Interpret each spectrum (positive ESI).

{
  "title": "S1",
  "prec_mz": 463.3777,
  "msms": [[109.0659,13],[109.1027,13],[137.0597,56,"C8H9O2+"],[139.0761,13,"C8H11O2+"],[151.0761,18,"C9H11O2+"],[165.0931,9],[167.0696,28,"C9H11O3+"],[177.0912,100,"C11H13O2+"],[178.0936,13],[179.0701,93,"C10H11O3+"],[193.1217,14,"C12H17O2+"],[207.1405,11],[403.3552,40,"C27H47O2+ loss of C2H4O2"],[417.3723,10,"C28H49O2+ loss of CH2O2"],[427.3566,31,"C29H47O2+ loss of 2 H2O"],[428.3589,12],[445.3683,73,"C29H49O3+ loss of H2O"],[446.3723,18]]
}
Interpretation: Likely formula C29H50O4 ([M+H]+, ion C29H51O4+). tR 8.0 min.
Chance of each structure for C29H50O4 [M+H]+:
- 9% Alpha-Tocospiro A, CC(=O)C1(O)C(C)=C(C)C(=O)C12CCC(C)(CCCC(C)CCCC(C)CCCC(C)C)O2
- 4% CC(=O)C12OC(C)(CCCC(C)CCCC(C)CCCC(C)C)CCC1(O)C(=O)C(C)=C2C
- 4% CC1=C2CCC(C)(CCCC(C)CCCC(C)CCCC(C)C)OC23OC3(C)C(C)(O)C1=O
- 3% CC1=C(C)C(=O)C2(CCC(C)(O)CCCC(C)CCCC(C)CCCC(C)C)OC2(C)C1=O
- 80% something else

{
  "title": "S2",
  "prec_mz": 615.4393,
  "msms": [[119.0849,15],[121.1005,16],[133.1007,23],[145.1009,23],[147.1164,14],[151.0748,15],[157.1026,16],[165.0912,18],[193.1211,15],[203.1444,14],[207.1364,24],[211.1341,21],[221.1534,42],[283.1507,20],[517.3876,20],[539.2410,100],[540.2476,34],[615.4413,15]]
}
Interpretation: Fragments with one fitting formula: 147.1164 C11H15+, 145.1009 C11H13+, 133.1007 C10H13+, 121.1005 C9H13+, 119.0849 C9H11+. tR 7.7 min.

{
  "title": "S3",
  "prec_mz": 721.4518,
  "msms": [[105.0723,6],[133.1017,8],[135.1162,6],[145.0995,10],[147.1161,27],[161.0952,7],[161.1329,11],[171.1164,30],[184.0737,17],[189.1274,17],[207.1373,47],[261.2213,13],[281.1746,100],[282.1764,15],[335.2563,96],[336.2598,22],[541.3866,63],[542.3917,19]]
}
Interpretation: Losses from the precursor: C6H12O6 to 541.3866. Fragments with one fitting formula: 171.1164 C13H15+, 161.1329 C12H17+, 147.1161 C11H15+, 135.1162 C10H15+, 133.1017 C10H13+. tR 7.3 min.

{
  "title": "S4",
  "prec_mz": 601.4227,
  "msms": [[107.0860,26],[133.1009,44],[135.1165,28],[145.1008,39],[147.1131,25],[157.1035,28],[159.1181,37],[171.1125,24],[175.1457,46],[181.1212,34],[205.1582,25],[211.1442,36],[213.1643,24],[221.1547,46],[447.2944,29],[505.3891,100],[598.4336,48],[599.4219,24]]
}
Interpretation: Fragments with one fitting formula: 145.1008 C11H13+, 135.1165 C10H15+, 133.1009 C10H13+, 107.0860 C8H11+. tR 7.6 min.

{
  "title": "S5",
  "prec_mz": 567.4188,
  "msms": [[107.0867,49],[119.0851,100,"C9H11+"],[121.1017,69,"C9H13+"],[131.0869,48],[133.1007,76,"C10H13+"],[135.1162,53,"C10H15+"],[145.1005,74,"C11H13+"],[157.1010,55,"C12H13+"],[159.1179,43],[171.1174,51,"C13H15+"],[173.1327,42,"C13H17+"],[175.1465,79],[183.1170,96,"C14H15+"],[185.1318,69,"C14H17+"],[195.1148,49],[197.1289,69],[209.1339,75],[211.1474,59,"C16H19+"]]
}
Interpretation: Likely formula C40H54O2 ([M+H]+, ion C40H55O2+). Class: Prenol lipids. tR 7.7 min.
Chance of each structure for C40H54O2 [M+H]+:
- 10% Diatoxanthin, CC(C#CC1=C(C)CC(O)CC1(C)C)=CC=CC(C)=CC=CC=C(C)C=CC=C(C)C=CC1=C(C)CC(O)CC1(C)C
- 90% something else

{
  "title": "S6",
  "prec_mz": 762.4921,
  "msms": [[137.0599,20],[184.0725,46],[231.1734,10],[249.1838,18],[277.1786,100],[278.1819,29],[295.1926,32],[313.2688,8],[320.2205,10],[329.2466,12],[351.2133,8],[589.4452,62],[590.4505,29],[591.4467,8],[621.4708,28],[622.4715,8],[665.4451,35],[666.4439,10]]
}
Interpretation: Losses from the precursor: C2H8NO4P to 621.4708. tR 7.7 min.

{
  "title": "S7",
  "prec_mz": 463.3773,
  "msms": [[95.0858,21,"C7H11+"],[109.1019,23,"C8H13+"],[121.1024,20],[125.0592,36,"C7H9O2+"],[127.0769,35],[137.0600,62,"C8H9O2+"],[139.0761,100,"C8H11O2+"],[140.0794,18],[151.0756,31,"C9H11O2+"],[155.0697,91,"C8H11O3+"],[173.0964,22,"C12H13O+"],[175.1116,22,"C12H15O+"],[177.0927,40],[179.0709,17,"C10H11O3+"],[187.1088,23],[203.1403,20],[417.3668,27],[445.3550,16]]
}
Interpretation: Ion formula probably C29H51O4+. tR 8.6 min.
Chance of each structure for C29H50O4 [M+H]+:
- 10% Alpha-Tocospiro A, CC(=O)C1(O)C(C)=C(C)C(=O)C12CCC(C)(CCCC(C)CCCC(C)CCCC(C)C)O2
- 90% something else

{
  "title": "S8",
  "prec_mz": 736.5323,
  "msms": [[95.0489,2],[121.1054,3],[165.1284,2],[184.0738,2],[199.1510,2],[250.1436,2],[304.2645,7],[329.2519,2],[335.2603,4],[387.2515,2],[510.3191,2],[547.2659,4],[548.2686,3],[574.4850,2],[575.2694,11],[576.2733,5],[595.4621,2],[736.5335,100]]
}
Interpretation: Ion formula C40H75NNaO9+; adduct and structure open. This ion alone may not settle the call. tR 8.6 min.

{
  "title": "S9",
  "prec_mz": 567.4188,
  "msms": [[105.0701,51,"C8H9+"],[119.0854,69,"C9H11+"],[121.1014,85,"C9H13+"],[133.1006,75,"C10H13+"],[135.1166,48,"C10H15+"],[145.1001,100,"C11H13+"],[147.1158,55,"C11H15+"],[157.1008,62,"C12H13+"],[159.1169,58,"C12H15+"],[169.1012,44,"C13H13+"],[171.1159,45,"C13H15+"],[173.1321,44,"C13H17+"],[175.1485,60,"C13H19+"],[185.1319,48,"C14H17+"],[197.1322,60,"C15H17+"],[209.1313,50,"C16H17+"],[211.1473,43,"C16H19+"],[309.2781,62,"C20H37O2+"]]
}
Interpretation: Likely formula C40H54O2 ([M+H]+, ion C40H55O2+). Class: Prenol lipids. tR 7.8 min.
Chance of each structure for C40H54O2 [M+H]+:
- 10% Diatoxanthin, CC(C#CC1=C(C)CC(O)CC1(C)C)=CC=CC(C)=CC=CC=C(C)C=CC=C(C)C=CC1=C(C)CC(O)CC1(C)C
- 90% something else

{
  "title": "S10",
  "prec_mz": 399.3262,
  "msms": [[107.0854,47,"C8H11+"],[109.1002,36,"C8H13+"],[119.0857,54,"C9H11+"],[121.1012,69,"C9H13+"],[133.1008,58,"C10H13+"],[135.1159,100,"C10H15+"],[147.1164,99,"C11H15+"],[149.1325,56,"C11H17+"],[161.1323,52,"C12H17+"],[163.1472,43,"C12H19+"],[175.1467,42],[177.1273,62,"C12H17O+"],[189.1638,41,"C14H21+"],[195.1381,53,"C12H19O2+"],[203.1772,61],[207.1374,53,"C13H19O2+"],[217.1940,40,"C16H25+"],[399.3257,38,"C27H43O2+ (precursor)"]]
}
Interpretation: Ion formula probably C27H43O2+. tR 7.7 min.

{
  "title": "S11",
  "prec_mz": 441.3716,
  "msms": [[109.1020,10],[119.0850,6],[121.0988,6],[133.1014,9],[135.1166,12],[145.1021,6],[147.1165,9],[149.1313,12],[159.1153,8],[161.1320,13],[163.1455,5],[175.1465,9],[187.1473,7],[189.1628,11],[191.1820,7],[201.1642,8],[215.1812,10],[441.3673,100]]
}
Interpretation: Fragments with one fitting formula: 161.1320 C12H17+, 147.1165 C11H15+, 135.1166 C10H15+, 133.1014 C10H13+, 119.0850 C9H11+. tR 8.0 min.

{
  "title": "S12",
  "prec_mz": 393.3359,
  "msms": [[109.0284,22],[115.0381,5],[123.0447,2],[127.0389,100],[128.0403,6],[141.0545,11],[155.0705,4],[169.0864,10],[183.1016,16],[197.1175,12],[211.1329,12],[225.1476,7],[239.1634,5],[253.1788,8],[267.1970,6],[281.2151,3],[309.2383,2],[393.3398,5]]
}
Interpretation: Fragments with one fitting formula: 169.0864 C9H13O3+, 141.0545 C7H9O3+, 127.0389 C6H7O3+, 115.0381 C5H7O3+, 109.0284 C6H5O2+. tR 8.8 min.

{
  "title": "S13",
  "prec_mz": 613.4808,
  "msms": [[107.0853,39,"C8H11+"],[109.1003,42,"C8H13+"],[119.0848,65,"C9H11+"],[131.0846,31,"C10H11+"],[133.1008,44,"C10H13+"],[135.1175,49,"C10H15+"],[145.0994,34],[147.1163,52,"C11H15+"],[149.1339,39],[159.1145,32],[161.1323,42,"C12H17+"],[173.1320,62,"C13H17+"],[223.1692,52,"C14H23O2+"],[259.2040,41],[261.2217,39,"C18H29O+"],[335.2588,58,"C21H35O3+"],[519.4086,40],[613.4792,100,"C39H65O5+ (precursor)"]]
}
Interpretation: Likely formula C39H64O5 ([M+H]+, ion C39H65O5+). tR 8.0 min.

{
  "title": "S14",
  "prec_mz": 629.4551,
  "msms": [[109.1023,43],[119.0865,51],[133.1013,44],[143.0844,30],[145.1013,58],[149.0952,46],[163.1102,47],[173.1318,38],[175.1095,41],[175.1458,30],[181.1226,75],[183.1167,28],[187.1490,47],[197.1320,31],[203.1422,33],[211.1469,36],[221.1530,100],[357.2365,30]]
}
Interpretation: Ion formula probably C42H61O4+. A better scan would help confirm this. tR 7.5 min.

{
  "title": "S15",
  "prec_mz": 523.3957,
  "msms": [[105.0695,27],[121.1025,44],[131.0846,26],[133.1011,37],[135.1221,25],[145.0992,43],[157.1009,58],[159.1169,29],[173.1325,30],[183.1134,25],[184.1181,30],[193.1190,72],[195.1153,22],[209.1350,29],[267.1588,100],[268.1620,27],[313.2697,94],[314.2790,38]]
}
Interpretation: Fragments with one fitting formula: 173.1325 C13H17+, 159.1169 C12H15+, 157.1009 C12H13+, 133.1011 C10H13+, 131.0846 C10H11+, 105.0695 C8H9+. tR 8.1 min.

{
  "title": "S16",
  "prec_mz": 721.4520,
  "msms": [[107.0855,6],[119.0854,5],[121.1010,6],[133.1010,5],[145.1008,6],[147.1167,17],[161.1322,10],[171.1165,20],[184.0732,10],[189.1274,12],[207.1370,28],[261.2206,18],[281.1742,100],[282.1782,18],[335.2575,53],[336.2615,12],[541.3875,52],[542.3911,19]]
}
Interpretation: Losses from the precursor: C6H12O6 to 541.3875. Fragments with one fitting formula: 171.1165 C13H15+, 161.1322 C12H17+, 147.1167 C11H15+, 145.1008 C11H13+, 133.1010 C10H13+, 121.1010 C9H13+, 119.0854 C9H11+, 107.0855 C8H11+. tR 7.2 min.

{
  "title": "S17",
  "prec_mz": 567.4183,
  "msms": [[107.0861,44,"C8H11+"],[109.1014,40,"C8H13+"],[119.0854,60,"C9H11+"],[121.0995,64],[133.1014,65,"C10H13+"],[135.1165,70,"C10H15+"],[145.1002,64,"C11H13+"],[147.1162,42,"C11H15+"],[157.1015,39,"C12H13+"],[159.1158,64,"C12H15+"],[171.1170,40,"C13H15+"],[173.1313,53,"C13H17+"],[175.1475,100,"C13H19+"],[183.1155,48],[197.1320,60,"C15H17+"],[199.1484,43,"C15H19+"],[201.1626,47,"C15H21+"],[209.1310,42]]
}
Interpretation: Likely formula C40H54O2 ([M+H]+, ion C40H55O2+). Class: Prenol lipids. tR 7.5 min.

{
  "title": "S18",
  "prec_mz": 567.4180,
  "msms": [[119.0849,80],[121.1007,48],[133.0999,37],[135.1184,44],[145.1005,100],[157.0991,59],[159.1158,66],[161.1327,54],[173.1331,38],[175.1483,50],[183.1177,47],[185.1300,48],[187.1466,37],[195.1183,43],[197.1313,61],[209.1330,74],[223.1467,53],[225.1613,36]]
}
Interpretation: Ion formula C40H55O2+; adduct and structure open. A better scan would help confirm this. tR 7.6 min.

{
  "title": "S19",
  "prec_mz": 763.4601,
  "msms": [[123.1172,1,"C9H15+"],[127.0400,1],[159.1244,1],[183.1395,1],[184.0726,2,"C9H12O4+•"],[185.0782,1],[267.1572,4,"C13H24NaO4+"],[309.2756,2,"C18H38NaO2+"],[313.2745,2,"C19H37O3+"],[335.2597,1],[485.2371,10],[486.2404,2],[504.3781,1],[519.2939,16],[520.2939,5],[521.3029,1],[761.5026,2],[763.4598,100,"C40H68NaO12+ (precursor)"]]
}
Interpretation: Likely formula C40H68O12 ([M+Na]+, ion C40H68NaO12+). tR 7.1 min.

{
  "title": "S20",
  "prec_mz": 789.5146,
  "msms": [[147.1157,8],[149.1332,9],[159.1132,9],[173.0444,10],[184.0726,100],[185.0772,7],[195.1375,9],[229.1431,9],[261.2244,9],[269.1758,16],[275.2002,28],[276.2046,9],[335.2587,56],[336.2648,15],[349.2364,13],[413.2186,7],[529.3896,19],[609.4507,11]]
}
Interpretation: Losses from the precursor: C6H12O6 to 609.4507. tR 7.5 min.

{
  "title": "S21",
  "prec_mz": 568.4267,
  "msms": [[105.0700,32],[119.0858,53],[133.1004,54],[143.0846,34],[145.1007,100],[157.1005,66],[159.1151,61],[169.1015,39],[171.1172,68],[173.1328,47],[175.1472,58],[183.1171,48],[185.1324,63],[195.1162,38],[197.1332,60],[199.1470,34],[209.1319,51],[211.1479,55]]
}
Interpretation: Formula candidates: C36H59NO2P+ (90% of fragment height). Fragments with one fitting formula: 173.1328 C13H17+, 171.1172 C13H15+, 169.1015 C13H13+, 157.1005 C12H13+, 145.1007 C11H13+, 143.0846 C11H11+, 133.1004 C10H13+, 119.0858 C9H11+, 105.0700 C8H9+. tR 8.3 min.

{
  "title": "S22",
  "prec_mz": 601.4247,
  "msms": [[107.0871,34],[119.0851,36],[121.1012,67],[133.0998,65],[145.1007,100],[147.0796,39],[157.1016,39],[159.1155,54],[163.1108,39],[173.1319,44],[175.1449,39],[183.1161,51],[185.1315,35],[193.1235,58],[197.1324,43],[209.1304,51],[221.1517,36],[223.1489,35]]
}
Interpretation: Ion formula C40H57O4+; adduct and structure open. tR 7.4 min.

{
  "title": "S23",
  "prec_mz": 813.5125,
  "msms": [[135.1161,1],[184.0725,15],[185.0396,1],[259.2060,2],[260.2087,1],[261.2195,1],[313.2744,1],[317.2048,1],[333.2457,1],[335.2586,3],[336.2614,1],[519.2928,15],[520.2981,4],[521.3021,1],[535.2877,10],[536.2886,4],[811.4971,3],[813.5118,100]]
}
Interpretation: Fragments with one fitting formula: 135.1161 C10H15+. tR 7.9 min.

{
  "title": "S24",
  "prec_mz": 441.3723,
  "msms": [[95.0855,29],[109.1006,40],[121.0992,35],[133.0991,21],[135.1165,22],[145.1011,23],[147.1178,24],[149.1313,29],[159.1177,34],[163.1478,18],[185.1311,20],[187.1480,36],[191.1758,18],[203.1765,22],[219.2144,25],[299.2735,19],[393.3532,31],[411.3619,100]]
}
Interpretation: Ion formula C30H49O2+; adduct and structure open. tR 7.9 min.

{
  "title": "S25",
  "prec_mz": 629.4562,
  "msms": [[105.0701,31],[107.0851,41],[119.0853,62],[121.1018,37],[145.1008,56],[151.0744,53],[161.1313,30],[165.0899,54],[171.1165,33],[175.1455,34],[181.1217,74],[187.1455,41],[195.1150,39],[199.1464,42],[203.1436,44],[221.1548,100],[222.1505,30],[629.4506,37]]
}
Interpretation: Ion formula C42H61O4+; adduct and structure open. A better scan would help confirm this. tR 7.4 min.

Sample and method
Sample origin: Acer (maple)
Instrument: maXis
Sample: material: maple leaves; extract: dichloromethane-methanol (2:1); method: C18 reversed phase LC, maXis Q-TOF, ESI positive
Study: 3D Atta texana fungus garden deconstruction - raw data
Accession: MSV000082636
